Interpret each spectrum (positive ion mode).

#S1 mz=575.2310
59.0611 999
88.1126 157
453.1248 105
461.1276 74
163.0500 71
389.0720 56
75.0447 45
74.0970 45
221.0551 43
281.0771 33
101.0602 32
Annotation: By mass alone: 88.1126 C5H14N+, 59.0611 C2H7N2+. No confident formula. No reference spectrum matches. Elutes at 0.6 min.

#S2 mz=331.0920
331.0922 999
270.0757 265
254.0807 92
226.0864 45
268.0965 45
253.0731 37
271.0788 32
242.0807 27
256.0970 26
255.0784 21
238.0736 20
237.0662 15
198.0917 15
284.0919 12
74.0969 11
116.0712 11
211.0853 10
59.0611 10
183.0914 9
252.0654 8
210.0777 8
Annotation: Likely COC(=O)c1c(C)nc(C)c(C(=O)O)c1-c1ccccc1[N+](=O)[O-] (C16H14N2O6, [M+H]+). Elutes at 0.7 min.
Fragment ions: 331.0922 C16H15N2O6+ (precursor); 270.0757 C15H12NO4+; 256.0970 C15H14NO3+; 255.0784 C14H11N2O3+; 254.0807 C15H12NO3+; 253.0731 C12H13O6+; 242.0807 C14H12NO3+; 237.0662 C14H9N2O2+; 226.0864 C14H12NO2+; 198.0917 C13H12NO+
Ranked candidates for C16H14N2O6 [M+H]+: COC(=O)c1c(C)nc(C)c(C(=O)O)c1-c1ccccc1[N+](=O)[O-] 0.73; none of these 0.27

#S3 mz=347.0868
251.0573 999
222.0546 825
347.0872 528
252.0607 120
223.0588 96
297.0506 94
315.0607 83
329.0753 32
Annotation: [M+H]+ of C16H14N2O7; a weak lead is COC(=O)c1c(C)nc(CO)c(C(=O)O)c1-c1ccccc1[N+](=O)[O-] or something close to it. Likely class: Benzene and substituted derivatives. Elutes at 0.6 min.
Fragment ions: 347.0872 C16H15N2O7+ (precursor); 315.0607 C15H11N2O6+; 297.0506 C15H9N2O5+; 251.0573 C12H11O6+; 222.0546 C14H8NO2+
Ranked candidates for C16H14N2O7 [M+H]+: COC(=O)c1c(C)nc(CO)c(C(=O)O)c1-c1ccccc1[N+](=O)[O-] 0.35; COC(=O)c1c(C)nc(CO)c(C(=O)O)c1-c1cccc([N+](=O)[O-])c1 (in silico) 0.04; none of these 0.61

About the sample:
Organism or sample type: Homo sapiens
Study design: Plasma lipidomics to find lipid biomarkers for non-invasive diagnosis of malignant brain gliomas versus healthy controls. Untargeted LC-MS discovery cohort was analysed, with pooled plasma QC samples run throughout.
Material: plasma
Extract: chloroform/methanol (2:1)
Data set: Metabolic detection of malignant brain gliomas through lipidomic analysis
Keywords: Malignant brain gliomas, Lipidomics
